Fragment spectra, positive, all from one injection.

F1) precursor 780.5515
146.9819 13 C2H5NaO4P+
184.0736 100
185.0751 4
575.5057 4 C37H67O4+
597.4865 11
598.4924 4
721.4797 8 C39H71NaO8P+ (loss of C3H9N)
722.4818 5
780.5491 17 precursor
Annotation?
Tentative composition C42H80NNaO8P+. Likely class: Glycerophospholipids. Estimated probability 0.62. Elutes at 743 s.

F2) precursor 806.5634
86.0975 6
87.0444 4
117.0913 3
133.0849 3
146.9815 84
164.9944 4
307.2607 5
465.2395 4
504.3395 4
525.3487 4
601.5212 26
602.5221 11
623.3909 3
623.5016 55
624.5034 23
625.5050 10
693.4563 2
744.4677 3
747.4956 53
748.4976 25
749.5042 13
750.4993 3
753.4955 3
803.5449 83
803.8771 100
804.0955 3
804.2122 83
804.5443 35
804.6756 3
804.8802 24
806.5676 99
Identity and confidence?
Tentative composition C44H82NNaO8P+. A better scan would help confirm this. Elutes at 746 s.

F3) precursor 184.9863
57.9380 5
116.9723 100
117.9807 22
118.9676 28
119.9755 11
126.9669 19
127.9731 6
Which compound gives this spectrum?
Reads as inorganic or metal-containing ion. Estimated probability 0.80. Elutes at 756 s.

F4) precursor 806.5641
86.0976 4
87.0453 4
99.0793 5
117.0935 3
135.1183 4
146.9818 66 C2H5NaO4P+
164.9922 5 C2H7NaO5P+
186.1286 4 C13H16N+
307.2568 5
465.2405 5
467.2573 3 C25H40O6P+
504.3463 4 C26H51NO6P+
601.5163 31 C37H70NaO4+
602.5270 10
603.5377 3
623.5014 64
624.5067 26
625.5098 8
639.4933 17
640.5002 8
737.5071 5 C40H75NaO8P+ (loss of C4H7N)
747.4948 61 C41H73NaO8P+ (loss of C3H9N)
748.5006 31 C41H74NaO8P+•
749.5001 10
804.5532 4
806.5671 100 precursor
Identity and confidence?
Tentative composition C44H82NNaO8P+. Likely class: Glycerophospholipids. Estimated probability 0.74. Elutes at 697 s.

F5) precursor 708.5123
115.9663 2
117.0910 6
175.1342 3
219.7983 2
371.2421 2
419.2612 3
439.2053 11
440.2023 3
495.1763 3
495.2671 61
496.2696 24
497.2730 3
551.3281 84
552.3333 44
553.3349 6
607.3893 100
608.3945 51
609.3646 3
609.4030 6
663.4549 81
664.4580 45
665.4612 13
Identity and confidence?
Mass differences fit C2H7N to 663.4549. Fragments with one fitting formula: 117.0910 C6H13O2+. Candidate ion formulas, none certain: C37H76NO7P2+, score 0.10. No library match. Elutes at 707 s.

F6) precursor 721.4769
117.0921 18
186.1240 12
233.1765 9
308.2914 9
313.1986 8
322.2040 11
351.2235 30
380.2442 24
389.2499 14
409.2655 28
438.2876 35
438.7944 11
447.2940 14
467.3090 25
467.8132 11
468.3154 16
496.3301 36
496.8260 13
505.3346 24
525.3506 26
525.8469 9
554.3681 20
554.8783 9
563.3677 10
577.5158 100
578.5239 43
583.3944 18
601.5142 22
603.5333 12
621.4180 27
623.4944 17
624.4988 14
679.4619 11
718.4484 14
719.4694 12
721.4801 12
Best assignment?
Tentative composition C39H71NaO8P+. A better scan would help confirm this. Elutes at 754 s.

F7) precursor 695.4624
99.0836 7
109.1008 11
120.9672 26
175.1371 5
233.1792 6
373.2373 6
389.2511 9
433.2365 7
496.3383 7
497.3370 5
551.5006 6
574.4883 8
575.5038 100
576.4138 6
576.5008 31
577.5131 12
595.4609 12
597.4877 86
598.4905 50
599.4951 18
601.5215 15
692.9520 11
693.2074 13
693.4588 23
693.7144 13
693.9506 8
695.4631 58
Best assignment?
Ion C37H69NaO8P+, likely [M+Na]+ of C37H69O8P; structure open. Elutes at 703 s.

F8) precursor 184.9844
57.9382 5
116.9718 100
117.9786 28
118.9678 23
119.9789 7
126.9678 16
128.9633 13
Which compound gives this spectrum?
Reads as inorganic or metal-containing ion. Estimated probability 0.80. Elutes at 758 s.

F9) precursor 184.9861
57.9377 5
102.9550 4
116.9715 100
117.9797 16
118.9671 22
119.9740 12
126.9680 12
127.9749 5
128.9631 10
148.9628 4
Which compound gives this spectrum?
Reads as inorganic or metal-containing ion. Estimated probability 0.80. Elutes at 726 s.

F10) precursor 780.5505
146.9817 9 C2H5NaO4P+
184.0734 100
185.0763 4
575.5037 3
597.4845 7
598.4877 3
721.4767 7 C39H71NaO8P+ (loss of C3H9N)
722.4835 3
780.5500 14 precursor
What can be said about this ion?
Tentative composition C42H80NNaO8P+. Likely class: Glycerophospholipids. Estimated probability 0.62. Elutes at 703 s.

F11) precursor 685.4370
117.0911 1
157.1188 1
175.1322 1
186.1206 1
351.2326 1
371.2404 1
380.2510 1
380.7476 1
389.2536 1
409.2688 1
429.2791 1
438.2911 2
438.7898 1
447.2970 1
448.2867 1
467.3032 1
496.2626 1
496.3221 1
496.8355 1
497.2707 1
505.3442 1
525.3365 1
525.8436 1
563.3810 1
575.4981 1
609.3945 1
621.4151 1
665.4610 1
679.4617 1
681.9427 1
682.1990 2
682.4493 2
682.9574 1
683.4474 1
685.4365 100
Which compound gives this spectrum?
Tentative composition C42H63NaO4P+. Another ion of the same compound would help confirm this. Elutes at 708 s.

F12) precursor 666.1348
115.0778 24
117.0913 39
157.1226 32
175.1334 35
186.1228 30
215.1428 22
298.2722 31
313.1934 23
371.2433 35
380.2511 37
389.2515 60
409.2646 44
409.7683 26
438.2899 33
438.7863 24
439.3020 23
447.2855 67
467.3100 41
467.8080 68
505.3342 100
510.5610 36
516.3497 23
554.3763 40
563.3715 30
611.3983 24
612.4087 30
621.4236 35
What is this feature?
Fragments with one fitting formula: 157.1226 C9H17O2+, 117.0913 C6H13O2+. Formula: undetermined. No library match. Elutes at 694 s.

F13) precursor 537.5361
281.2956 16 C18H37N2+
282.2791 100 C18H36NO+
283.2839 19
299.3058 19 C18H39N2O+
300.3101 4
537.5313 3 precursor
What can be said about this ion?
[M+H]+ of C34H68N2O2; a weak lead is N-[2-(hexadecanoylamino)ethyl]hexadecanamide, CCCCCCCCCCCCCCCC(=O)NCCNC(=O)CCCCCCCCCCCCCCC or something close to it. Likely class: Fatty Acyls. Estimated probability 0.68. Elutes at 718 s.
Candidates for C34H68N2O2 [M+H]+, with the chance of each: N-[2-(hexadecanoylamino)ethyl]hexadecanamide, CCCCCCCCCCCCCCCC(=O)NCCNC(=O)CCCCCCCCCCCCCCC 0.68; something else 0.32

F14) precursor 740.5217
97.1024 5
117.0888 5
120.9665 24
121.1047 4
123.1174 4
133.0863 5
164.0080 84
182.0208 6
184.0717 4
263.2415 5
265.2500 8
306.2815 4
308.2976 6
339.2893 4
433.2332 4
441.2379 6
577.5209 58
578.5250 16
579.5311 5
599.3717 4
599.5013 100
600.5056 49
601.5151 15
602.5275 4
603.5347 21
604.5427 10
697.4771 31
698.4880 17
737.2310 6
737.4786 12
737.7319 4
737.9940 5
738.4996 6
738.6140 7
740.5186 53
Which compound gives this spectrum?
Mass differences fit C2H8NO4P to 599.5013. Formula: undetermined. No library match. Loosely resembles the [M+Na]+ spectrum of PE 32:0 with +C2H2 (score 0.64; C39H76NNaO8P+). Elutes at 680 s.

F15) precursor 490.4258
95.0862 4 C7H11+
147.0812 4 C10H11O+
149.0974 12
153.0929 6
165.0896 34
166.0968 7
207.1021 100 C12H15O3+
208.1057 12
431.3892 8 C29H51O2+ (loss of C2H5NO)
473.3916 4
Best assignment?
[M+NH4]+ of C31H52O3; probably alpha-TOCHOPHERYL ACETATE, CC(=O)Oc1c(C)c(C)c2c(c1C)CCC(C)(CCCC(C)CCCC(C)CCCC(C)C)O2 or a near isomer. A better scan would help confirm this. Estimated probability 0.84. Elutes at 687 s.
Candidates for C31H52O3 [M+NH4]+, with the chance of each: alpha-TOCHOPHERYL ACETATE, CC(=O)Oc1c(C)c(C)c2c(c1C)CCC(C)(CCCC(C)CCCC(C)CCCC(C)C)O2 0.34; C=C(CCCC(C)CCCC(C)CCCC(C)C)CCc1c(C)c(OC(C)=O)c(C)c(C)c1O 0.16; CCCCCCCCCCCCCCCCC1(C)CCc2c(C)c(OC(C)=O)c(C)c(C)c2O1 0.11; CC(=O)Oc1c(C)c(C)c2c(c1C)CCC(C)(CCCCC(C)CCCC(C)CCC(C)C)O2 0.10; CCC(C)CCCC(C)CCCC(C)CCC1(C)CCc2c(C)c(OC(C)=O)c(C)c(C)c2O1 0.04; something else 0.25

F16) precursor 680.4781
117.0930 7
157.1050 6
157.1219 5
342.2179 5 C18H33NO3P+
380.2508 6
383.1382 5
389.2526 9
438.2933 5
439.2071 14
440.2120 8
447.2941 10
467.3101 7
495.2663 83 C30H40O4P+ (loss of C12H27N)
496.2706 29
496.3340 4
497.2824 5 C30H42O4P+ (loss of C12H25N)
505.3412 7
525.3521 6 C33H50O3P+ (loss of C9H17NO)
551.3298 97 C34H48O4P+ (loss of C8H19N)
552.3342 43
553.3403 6
563.3732 4
607.3937 100 C38H56O4P+ (loss of C4H11N)
608.3970 44
609.3956 14
621.4211 5
663.4547 69 C42H64O4P+ (loss of NH3)
664.4586 31
665.4550 7
Best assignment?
[M+NH4]+ of C42H63O4P, probably Tris(2,4-di-tert-butylphenyl)phosphate, CC(C)(C)c1ccc(OP(=O)(Oc2ccc(C(C)(C)C)cc2C(C)(C)C)Oc2ccc(C(C)(C)C)cc2C(C)(C)C)c(C(C)(C)C)c1. Likely class: Organic phosphoric acids and derivatives. Estimated probability 0.80. Elutes at 707 s.
Candidates for C42H63O4P [M+NH4]+, with the chance of each: Tris(2,4-di-tert-butylphenyl)phosphate, CC(C)(C)c1ccc(OP(=O)(Oc2ccc(C(C)(C)C)cc2C(C)(C)C)Oc2ccc(C(C)(C)C)cc2C(C)(C)C)c(C(C)(C)C)c1 0.80; something else 0.20

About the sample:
Source given for the study: food metagenome
Acquired on: maXis
Study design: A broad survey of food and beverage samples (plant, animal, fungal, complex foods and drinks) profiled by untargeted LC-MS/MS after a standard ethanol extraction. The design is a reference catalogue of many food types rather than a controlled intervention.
Food category: food_source_plant
Setting: solid material, frozen
Method: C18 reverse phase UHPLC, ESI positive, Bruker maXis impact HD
Material: Grain_mixtures_zoo_foods_soy_base
Extract: ethanol-water (19:1)
Project: GFOP - Food - Beverage - Data set 1
Tags: GFOP, Food, Beverage, FoodOmics, untargeted metabolomics
